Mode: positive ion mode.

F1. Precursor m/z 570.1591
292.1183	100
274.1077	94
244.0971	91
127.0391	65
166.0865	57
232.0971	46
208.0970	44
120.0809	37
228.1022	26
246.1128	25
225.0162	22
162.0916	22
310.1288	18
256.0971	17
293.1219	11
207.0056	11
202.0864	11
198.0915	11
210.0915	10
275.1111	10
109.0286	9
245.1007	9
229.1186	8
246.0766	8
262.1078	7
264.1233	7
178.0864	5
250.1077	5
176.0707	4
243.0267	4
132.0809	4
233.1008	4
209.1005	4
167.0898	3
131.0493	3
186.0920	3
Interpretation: Candidate ion formulas, none certain: C26H29NNaO12+, score 0.40. Fragments with one fitting formula: 166.0865 C9H12NO2+, 127.0391 C6H7O3+, 109.0286 C6H5O2+. RT = 37 s

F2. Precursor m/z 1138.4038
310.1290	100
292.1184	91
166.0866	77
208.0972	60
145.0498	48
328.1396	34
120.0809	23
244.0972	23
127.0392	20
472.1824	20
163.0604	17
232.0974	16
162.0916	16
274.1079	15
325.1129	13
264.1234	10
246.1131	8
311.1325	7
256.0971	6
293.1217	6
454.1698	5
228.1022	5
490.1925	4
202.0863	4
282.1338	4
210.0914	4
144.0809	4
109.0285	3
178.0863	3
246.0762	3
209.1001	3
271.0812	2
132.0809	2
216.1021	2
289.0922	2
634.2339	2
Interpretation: Fragments with one fitting formula: 166.0866 C9H12NO2+, 163.0604 C6H11O5+, 145.0498 C6H9O4+, 127.0392 C6H7O3+. Commonly read as 163.0604 (hexose oxonium), though other structures fit. RT = 37 s

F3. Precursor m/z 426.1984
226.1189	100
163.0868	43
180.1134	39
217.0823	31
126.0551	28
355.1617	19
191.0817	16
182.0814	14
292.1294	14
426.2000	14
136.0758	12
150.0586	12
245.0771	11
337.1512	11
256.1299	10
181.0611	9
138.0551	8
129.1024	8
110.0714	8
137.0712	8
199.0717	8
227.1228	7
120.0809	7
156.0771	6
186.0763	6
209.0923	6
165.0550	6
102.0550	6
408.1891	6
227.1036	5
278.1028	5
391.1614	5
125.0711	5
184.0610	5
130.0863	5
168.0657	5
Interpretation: Assigned ions: 226.1189 C10H16N3O3+, 163.0868 C9H11N2O+. Ion formula probably C18H28N5O7+. Confidence 0.77. RT = 37 s

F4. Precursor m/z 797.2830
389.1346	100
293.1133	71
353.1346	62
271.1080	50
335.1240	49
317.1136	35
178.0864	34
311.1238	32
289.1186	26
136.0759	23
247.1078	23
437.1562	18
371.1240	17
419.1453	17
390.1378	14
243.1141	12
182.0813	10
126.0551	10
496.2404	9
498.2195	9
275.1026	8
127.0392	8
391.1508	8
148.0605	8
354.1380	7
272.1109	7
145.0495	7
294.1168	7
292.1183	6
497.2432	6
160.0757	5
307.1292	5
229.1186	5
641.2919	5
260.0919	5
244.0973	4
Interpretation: Fragments with one fitting formula: 148.0605 C5H10NO4+, 145.0495 C6H9O4+, 136.0759 C8H10NO+, 127.0392 C6H7O3+, 126.0551 C6H8NO2+. Commonly read as 136.0759 (tyrosine immonium), though other structures fit. RT = 38 s

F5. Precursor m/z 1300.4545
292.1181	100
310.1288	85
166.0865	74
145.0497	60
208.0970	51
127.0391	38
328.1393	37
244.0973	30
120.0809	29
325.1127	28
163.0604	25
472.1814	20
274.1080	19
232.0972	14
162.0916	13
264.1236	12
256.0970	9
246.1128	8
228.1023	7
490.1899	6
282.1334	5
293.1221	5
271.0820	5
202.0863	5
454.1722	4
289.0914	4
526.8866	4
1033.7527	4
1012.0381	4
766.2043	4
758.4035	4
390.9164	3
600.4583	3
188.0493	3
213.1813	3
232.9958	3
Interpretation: Fragments with one fitting formula: 166.0865 C9H12NO2+, 163.0604 C6H11O5+, 145.0497 C6H9O4+, 127.0391 C6H7O3+. Commonly read as 163.0604 (hexose oxonium), though other structures fit. RT = 38 s

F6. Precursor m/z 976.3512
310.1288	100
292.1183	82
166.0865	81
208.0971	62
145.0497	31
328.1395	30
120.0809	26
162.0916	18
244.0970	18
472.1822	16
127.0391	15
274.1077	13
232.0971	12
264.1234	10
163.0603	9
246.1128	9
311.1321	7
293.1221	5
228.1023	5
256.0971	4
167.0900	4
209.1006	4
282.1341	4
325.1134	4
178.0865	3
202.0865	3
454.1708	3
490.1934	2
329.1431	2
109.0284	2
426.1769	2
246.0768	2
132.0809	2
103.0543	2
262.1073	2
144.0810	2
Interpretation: Fragments with one fitting formula: 166.0865 C9H12NO2+, 163.0603 C6H11O5+, 145.0497 C6H9O4+, 127.0391 C6H7O3+. RT = 38 s

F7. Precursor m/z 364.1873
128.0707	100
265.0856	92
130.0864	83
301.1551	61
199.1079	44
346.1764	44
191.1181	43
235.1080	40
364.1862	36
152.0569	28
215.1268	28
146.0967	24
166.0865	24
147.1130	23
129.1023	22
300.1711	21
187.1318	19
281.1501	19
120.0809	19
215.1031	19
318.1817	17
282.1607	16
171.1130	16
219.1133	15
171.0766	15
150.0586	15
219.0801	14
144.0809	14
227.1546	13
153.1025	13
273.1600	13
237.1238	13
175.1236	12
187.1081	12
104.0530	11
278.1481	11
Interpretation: Ion formula probably C18H26N3O5+. This scan alone may not settle the call. Confidence 0.76. RT = 39 s.
Candidates for C18H25N3O5 [M+H]+, with the chance of each: 0.18 Libenzapril, NCCCCC(NC1CCc2ccccc2N(CC(=O)O)C1=O)C(=O)O; 0.82 not listed

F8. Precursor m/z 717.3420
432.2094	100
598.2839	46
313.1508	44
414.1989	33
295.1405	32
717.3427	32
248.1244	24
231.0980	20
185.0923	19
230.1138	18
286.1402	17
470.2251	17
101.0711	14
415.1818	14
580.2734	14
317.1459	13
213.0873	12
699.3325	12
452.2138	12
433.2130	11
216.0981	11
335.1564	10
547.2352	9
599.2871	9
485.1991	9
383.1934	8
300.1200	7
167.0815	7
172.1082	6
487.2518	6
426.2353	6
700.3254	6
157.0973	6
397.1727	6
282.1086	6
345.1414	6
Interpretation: Precursor loses H2O to 699.3325. Fragments with one fitting formula: 172.1082 C7H14N3O2+, 167.0815 C8H11N2O2+, 157.0973 C7H13N2O2+, 101.0711 C4H9N2O+. RT = 46 s

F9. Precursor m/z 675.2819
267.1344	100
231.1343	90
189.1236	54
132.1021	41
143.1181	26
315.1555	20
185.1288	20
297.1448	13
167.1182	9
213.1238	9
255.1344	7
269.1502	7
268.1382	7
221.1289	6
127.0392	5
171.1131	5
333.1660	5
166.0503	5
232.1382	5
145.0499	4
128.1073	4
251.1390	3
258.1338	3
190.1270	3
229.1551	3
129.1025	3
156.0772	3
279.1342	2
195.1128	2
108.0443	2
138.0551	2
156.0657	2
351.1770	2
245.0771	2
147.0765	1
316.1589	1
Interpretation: Fragments with one fitting formula: 171.1131 C8H15N2O2+, 167.1182 C9H15N2O+, 143.1181 C7H15N2O+, 132.1021 C6H14NO2+, 127.0392 C6H7O3+. RT = 48 s

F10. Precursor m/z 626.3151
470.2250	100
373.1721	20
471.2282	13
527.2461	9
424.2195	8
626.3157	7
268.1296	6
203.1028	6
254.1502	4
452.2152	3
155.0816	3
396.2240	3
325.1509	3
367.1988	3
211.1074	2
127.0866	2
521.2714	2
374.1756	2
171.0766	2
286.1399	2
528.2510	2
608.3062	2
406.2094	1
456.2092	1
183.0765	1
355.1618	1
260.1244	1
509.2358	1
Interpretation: Fragments: 470.2250 C20H32N5O8+, 373.1721 C15H25N4O7+. Ion C27H44N7O10+, likely [M+H]+ of C27H43N7O10; structure open. Likely class: Polypeptides. Confidence 0.83. RT = 56 s.
Candidates for C27H43N7O10 [M+H]+, with the chance of each: 0.18 CC(C)C(N)C(=O)NCC(=O)N1CCCC1C(=O)N1CC(O)CC1C(=O)NCC(=O)N1CCCC1C(=O)NC(CO)C(=O)O (in silico); 0.82 not listed

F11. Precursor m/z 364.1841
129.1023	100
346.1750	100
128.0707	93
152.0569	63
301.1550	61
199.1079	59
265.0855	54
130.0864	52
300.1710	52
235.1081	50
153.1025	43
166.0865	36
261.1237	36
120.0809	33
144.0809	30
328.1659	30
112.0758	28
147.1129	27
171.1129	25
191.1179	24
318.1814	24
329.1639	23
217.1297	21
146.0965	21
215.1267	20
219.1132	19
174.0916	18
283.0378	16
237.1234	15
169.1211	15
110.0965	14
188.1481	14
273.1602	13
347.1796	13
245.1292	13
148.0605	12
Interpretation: Ion formula probably C16H27N3NaO5+. Another ion of the same compound would help confirm this. Confidence 0.75. RT = 59 s

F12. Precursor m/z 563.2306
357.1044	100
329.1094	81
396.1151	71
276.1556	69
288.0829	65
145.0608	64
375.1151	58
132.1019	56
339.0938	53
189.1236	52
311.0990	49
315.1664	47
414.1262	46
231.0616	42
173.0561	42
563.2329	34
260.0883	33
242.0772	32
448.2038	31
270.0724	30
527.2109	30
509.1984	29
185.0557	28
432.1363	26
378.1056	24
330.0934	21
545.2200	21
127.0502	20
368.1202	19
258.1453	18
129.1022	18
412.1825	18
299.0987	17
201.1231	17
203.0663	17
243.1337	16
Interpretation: Fragment formulas: 357.1044 C13H17N4O8+, 329.1094 C12H17N4O7+. Ion formula probably C21H35N6O12+. Confidence 0.58. RT = 61 s

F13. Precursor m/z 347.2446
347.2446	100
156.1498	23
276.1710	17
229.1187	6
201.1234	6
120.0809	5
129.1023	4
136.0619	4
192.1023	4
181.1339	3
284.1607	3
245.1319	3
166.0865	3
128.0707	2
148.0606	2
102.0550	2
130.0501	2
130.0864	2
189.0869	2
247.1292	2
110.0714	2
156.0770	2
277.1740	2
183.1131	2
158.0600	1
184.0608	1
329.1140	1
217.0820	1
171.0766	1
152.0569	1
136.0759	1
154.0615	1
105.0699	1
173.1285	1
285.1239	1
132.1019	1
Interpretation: Fragments with one fitting formula: 166.0865 C9H12NO2+, 156.1498 C8H18N3+, 136.0619 C5H6N5+, 130.0864 C6H12NO2+, 130.0501 C5H8NO3+, 128.0707 C6H10NO2+, 110.0714 C5H8N3+, 102.0550 C4H8NO2+. Commonly read as 136.0619 (protonated adenine), though other structures fit. RT = 71 s

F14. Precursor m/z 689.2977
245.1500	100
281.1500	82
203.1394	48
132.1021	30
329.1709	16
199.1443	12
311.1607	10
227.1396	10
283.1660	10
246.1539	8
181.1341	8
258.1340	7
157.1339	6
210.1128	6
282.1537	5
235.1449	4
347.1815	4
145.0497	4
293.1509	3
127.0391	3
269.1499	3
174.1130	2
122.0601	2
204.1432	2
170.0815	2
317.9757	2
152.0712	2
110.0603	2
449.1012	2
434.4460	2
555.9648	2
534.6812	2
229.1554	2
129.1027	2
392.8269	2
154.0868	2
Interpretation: Candidate ion formulas, none certain: C40H41N4O7+, score 0.13. Fragments with one fitting formula: 157.1339 C8H17N2O+, 132.1021 C6H14NO2+. RT = 73 s

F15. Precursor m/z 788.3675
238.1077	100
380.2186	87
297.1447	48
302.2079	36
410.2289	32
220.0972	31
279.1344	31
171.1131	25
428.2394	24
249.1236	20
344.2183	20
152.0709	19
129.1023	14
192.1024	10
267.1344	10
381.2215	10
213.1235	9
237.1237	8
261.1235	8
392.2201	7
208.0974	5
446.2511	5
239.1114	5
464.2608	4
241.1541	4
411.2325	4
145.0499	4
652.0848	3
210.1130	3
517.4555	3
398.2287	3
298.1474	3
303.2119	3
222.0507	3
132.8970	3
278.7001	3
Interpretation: Fragments with one fitting formula: 171.1131 C8H15N2O2+, 152.0709 C8H10NO2+. RT = 75 s

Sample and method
Sample origin: Bacillus sp. BK100
Acquired on: Q Exactive
Preparation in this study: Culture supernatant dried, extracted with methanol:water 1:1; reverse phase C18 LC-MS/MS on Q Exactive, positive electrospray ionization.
Sample metadata: method: C18 reverse phase, positive mode, Q Exactive; strain: Bacillus sp. BK100; medium: R2A; extract: methanol-water (1:1); material: culture supernatant
Study: Populus trees 153 microbial isolates
Tags: Populus tree, Plant-microbiome
